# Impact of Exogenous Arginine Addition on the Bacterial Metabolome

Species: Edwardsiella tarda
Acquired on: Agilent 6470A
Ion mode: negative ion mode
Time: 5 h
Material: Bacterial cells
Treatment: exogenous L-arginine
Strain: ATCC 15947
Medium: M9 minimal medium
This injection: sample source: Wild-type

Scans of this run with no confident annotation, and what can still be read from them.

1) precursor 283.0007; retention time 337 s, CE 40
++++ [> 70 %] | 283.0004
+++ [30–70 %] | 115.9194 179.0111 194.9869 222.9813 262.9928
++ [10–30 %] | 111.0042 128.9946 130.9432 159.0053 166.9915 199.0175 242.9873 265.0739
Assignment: Tentative composition C7H5F6O5-. Another ion of the same compound would help confirm this. The spectrum may be mixed.
Peak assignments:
  159.0053 = C4H3F4O2-
  179.0111 = C4H4F5O2-
  222.9813 = C5HF6O3- (loss of C2H4O2)
  283.0004 = C7H5F6O5- precursor

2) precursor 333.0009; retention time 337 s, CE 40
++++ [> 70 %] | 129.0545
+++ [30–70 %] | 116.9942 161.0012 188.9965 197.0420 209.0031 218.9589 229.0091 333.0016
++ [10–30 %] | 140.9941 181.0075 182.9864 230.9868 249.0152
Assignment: Ranked ion formulas (unconfirmed): C14H9N2O4S2- 0.20. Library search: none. The spectrum may be mixed.

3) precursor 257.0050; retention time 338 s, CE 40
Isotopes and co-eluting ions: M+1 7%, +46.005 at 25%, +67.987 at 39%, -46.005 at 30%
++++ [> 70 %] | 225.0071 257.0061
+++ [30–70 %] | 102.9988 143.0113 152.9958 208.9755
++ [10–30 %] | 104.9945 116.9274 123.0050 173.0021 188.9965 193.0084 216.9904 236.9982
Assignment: Tentative composition C6H4F7O3-. This scan alone may not settle the call.
Peak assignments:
  104.9945 = C4F3-
  123.0050 = C4H2F3O-
  143.0113 = C4H3F4O-
  173.0021 = C5H2F5O- (loss of CH2F2O2)
  188.9965 = C5H2F5O2- (loss of CH2F2O)
  193.0084 = C5H3F6O- (loss of CHFO2)
  236.9982 = C6H3F6O3- (loss of HF)
  257.0061 = C6H4F7O3- precursor

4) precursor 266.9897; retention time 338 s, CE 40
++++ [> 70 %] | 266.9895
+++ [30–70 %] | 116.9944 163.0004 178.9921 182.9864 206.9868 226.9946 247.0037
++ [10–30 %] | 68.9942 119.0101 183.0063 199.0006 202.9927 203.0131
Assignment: No formula scored well. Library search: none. The spectrum may be mixed.

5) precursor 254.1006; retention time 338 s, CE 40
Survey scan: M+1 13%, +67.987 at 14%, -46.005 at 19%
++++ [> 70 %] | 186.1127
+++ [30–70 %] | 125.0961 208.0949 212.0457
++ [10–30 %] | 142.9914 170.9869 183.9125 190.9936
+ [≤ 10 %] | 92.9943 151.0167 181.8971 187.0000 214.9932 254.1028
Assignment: Tentative composition C10H17NNaO5-. Another ion of the same compound would help confirm this.
Peak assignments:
  92.9943 = C3H2NaO2-
  125.0961 = C8H13O-
  186.1127 = C9H16NO3- (loss of CHNaO2)
  208.0949 = C9H15NNaO3- (loss of CH2O2)

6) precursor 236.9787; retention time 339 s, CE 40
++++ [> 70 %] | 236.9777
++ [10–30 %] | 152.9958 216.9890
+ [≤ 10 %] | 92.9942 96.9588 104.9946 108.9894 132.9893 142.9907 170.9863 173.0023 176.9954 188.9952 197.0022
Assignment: Tentative composition C6F7O2-. Another ion of the same compound would help confirm this. The spectrum may be mixed.

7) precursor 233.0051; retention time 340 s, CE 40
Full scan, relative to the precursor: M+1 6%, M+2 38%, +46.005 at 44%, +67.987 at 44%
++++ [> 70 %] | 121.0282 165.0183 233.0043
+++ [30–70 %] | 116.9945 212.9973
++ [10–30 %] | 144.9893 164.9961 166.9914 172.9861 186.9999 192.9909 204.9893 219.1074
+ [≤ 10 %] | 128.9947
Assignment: Tentative composition C9H6NaO6-. Another ion of the same compound would help confirm this.
Peak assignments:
  121.0282 = C7H5O2-
  165.0183 = C8H5O4- (loss of CHNaO2)
  233.0043 = C9H6NaO6- precursor

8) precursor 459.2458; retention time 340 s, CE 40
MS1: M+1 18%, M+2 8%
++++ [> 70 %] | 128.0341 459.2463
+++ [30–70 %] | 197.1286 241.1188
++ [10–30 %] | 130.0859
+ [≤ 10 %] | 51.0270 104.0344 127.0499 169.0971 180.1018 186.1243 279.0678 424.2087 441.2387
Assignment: Ion C20H35N4O8-, likely [M-H]- of C20H36N4O8; structure open.
Peak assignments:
  104.0344 = C3H6NO3-
  127.0499 = C5H7N2O2-
  128.0341 = C5H6NO3-
  130.0859 = C6H12NO2-
  169.0971 = C8H13N2O2-
  180.1018 = C10H14NO2-
  186.1243 = C8H16N3O2-
  197.1286 = C10H17N2O2-
  424.2087 = C20H30N3O7- (loss of H2O + NH3)
  459.2463 = C20H35N4O8- precursor

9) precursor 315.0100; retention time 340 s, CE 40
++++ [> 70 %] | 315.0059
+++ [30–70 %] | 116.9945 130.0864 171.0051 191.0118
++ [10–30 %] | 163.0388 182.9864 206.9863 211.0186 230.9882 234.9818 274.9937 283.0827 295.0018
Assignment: Tentative composition C8H6F7O5-. Another ion of the same compound would help confirm this. The spectrum may be mixed.
Peak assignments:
  116.9945 = C5F3-
  171.0051 = C8H2F3O-
  191.0118 = C5H4F5O2-
  206.9863 = C5HF6O2-
  211.0186 = C5H5F6O2-
  295.0018 = C8H5F6O5- (loss of HF)
  315.0059 = C8H6F7O5- precursor

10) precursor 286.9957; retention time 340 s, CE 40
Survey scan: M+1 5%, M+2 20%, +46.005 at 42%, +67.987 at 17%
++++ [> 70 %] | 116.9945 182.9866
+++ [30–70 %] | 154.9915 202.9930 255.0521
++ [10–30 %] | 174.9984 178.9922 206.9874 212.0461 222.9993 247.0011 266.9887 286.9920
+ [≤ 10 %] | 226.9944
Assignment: Tentative composition C9H4F5O5-. Another ion of the same compound would help confirm this.
Peak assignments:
  116.9945 = C5F3-
  174.9984 = C7H2F3O2-
  178.9922 = C7F5-
  266.9887 = C9H3F4O5- (loss of HF)

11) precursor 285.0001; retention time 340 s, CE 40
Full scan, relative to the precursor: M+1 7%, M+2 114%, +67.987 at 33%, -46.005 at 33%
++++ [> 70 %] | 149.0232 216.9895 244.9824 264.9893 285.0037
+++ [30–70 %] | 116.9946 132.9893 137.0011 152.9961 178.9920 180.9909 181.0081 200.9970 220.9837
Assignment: Losses from the precursor: CH2O2 + H2O to 220.9837. No formula scored well. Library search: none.

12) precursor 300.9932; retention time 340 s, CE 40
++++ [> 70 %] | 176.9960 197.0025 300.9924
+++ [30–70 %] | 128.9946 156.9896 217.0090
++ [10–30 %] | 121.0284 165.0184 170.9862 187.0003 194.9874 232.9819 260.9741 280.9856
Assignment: Reads as metal adduct ion. The spectrum may be mixed.

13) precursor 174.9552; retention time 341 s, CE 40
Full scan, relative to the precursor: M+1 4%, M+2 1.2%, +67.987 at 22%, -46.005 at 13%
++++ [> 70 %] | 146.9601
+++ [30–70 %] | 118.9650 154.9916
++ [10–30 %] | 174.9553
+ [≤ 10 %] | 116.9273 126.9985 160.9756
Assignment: Reads as inorganic or metal-containing ion.

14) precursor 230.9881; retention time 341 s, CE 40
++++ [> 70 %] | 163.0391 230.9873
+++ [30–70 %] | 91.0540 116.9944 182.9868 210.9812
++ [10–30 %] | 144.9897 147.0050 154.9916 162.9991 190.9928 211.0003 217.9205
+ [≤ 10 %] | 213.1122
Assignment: Ion C7HF6O2-, likely [M-H]- of C7H2F6O2; structure open. The spectrum may be mixed.

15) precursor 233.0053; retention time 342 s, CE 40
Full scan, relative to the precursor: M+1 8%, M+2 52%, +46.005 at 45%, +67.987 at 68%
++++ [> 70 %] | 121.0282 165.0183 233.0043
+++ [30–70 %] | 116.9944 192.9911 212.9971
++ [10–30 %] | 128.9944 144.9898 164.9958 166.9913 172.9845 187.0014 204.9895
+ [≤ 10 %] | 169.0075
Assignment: Tentative composition C9H6NaO6-. Another ion of the same compound would help confirm this.
Peak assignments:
  121.0282 = C7H5O2-
  165.0183 = C8H5O4- (loss of CHNaO2)
  233.0043 = C9H6NaO6- precursor

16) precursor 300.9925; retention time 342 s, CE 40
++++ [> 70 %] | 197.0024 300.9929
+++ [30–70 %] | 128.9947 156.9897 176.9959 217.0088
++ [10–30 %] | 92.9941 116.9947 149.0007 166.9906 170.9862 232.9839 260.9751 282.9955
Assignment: Reads as metal adduct ion. The spectrum may be mixed.

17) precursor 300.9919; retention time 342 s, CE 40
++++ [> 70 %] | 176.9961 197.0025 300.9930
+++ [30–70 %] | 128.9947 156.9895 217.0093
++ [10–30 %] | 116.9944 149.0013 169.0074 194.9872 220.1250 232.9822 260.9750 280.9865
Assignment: Reads as metal adduct ion. The spectrum may be mixed.

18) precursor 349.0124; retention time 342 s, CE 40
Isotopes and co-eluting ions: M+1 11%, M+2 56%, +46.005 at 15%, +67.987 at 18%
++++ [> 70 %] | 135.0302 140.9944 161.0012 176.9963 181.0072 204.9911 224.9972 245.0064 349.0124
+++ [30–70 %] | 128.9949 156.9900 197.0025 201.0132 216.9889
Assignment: Ranked ion formulas (unconfirmed): C14H9N2O7S- 0.28. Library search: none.

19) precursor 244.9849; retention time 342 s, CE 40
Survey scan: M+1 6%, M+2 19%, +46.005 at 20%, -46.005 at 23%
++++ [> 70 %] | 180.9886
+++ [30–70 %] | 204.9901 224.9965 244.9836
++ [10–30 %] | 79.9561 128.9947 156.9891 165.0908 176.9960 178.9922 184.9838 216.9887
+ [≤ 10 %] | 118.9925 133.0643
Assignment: Tentative composition C8F7O-. Another ion of the same compound would help confirm this.

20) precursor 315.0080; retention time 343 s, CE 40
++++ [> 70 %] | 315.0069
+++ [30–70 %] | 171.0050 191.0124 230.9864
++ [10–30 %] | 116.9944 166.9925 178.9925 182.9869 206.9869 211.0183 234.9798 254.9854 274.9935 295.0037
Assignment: Losses from the precursor: C2H4O2 to 254.9854. No formula scored well. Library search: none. The spectrum may be mixed.

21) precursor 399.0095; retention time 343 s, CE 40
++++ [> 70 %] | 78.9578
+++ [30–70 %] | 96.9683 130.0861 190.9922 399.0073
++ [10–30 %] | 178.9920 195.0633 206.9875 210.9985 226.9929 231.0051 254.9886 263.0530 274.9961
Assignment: Ranked ion formulas (unconfirmed): C9H13N4O10P2- 0.33. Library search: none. The spectrum may be mixed.

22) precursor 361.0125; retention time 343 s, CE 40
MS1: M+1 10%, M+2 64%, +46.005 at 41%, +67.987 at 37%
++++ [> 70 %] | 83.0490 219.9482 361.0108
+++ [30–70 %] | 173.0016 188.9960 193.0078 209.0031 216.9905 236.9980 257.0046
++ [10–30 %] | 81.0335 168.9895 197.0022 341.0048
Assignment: Losses from the precursor: HF to 341.0048. Ranked ion formulas (unconfirmed): C8H14N2O10PS- 0.17. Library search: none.

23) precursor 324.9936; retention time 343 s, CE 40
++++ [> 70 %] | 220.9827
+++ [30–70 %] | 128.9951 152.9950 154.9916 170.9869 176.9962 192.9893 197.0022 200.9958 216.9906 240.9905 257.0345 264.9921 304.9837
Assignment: Losses from the precursor: HF to 304.9837. No formula scored well. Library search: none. The spectrum may be mixed.

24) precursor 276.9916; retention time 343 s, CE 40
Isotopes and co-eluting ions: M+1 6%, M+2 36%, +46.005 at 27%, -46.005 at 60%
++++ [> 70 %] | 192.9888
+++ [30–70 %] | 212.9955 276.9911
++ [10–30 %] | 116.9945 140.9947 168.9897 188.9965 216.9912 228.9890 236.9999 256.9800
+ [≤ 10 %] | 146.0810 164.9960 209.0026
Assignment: Tentative composition C8H3F6O4-. Another ion of the same compound would help confirm this.
Peak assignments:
  116.9945 = C5F3-
  168.9897 = C5HF4O2-
  192.9888 = C7HF4O2- (loss of CH2F2O2)
  228.9890 = C7H2F5O3- (loss of CHFO)
  276.9911 = C8H3F6O4- precursor

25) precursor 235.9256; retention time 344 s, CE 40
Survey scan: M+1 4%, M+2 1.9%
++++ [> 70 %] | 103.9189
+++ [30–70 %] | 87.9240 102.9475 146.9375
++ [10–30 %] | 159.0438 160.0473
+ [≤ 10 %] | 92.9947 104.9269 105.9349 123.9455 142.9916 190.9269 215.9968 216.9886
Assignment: Reads as inorganic or metal-containing ion.

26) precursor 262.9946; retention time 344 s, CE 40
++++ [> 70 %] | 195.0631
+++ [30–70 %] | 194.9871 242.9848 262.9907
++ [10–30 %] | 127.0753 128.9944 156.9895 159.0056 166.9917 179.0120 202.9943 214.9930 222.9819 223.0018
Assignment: Ion C8H2F7O2-, likely [M-H]- of C8H3F7O2; structure open. The spectrum may be mixed.

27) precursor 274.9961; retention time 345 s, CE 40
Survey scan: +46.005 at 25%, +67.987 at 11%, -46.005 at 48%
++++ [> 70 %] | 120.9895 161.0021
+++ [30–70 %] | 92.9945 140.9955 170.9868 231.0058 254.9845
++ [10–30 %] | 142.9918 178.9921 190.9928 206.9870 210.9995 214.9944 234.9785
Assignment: Losses from the precursor: CO2 to 231.0058. No formula scored well. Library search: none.

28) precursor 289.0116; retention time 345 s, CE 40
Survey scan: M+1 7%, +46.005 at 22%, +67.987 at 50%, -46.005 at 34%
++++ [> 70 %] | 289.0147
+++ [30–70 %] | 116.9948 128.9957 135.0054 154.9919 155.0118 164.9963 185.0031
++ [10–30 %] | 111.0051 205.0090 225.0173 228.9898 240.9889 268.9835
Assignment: Losses from the precursor: C2H4O2 to 228.9898. No formula scored well. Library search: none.

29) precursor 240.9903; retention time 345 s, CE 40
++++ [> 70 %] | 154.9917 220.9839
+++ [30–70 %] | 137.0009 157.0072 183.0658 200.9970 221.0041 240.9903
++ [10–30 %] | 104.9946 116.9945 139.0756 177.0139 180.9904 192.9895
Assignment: Tentative composition C8H2F5O3-. The spectrum may be mixed.
Peak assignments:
  104.9946 = C4F3-
  116.9945 = C5F3-
  154.9917 = C5F5- (loss of C3H2O3)
  157.0072 = C5H2F5- (loss of C3O3)
  220.9839 = C8HF4O3- (loss of HF)
  240.9903 = C8H2F5O3- precursor
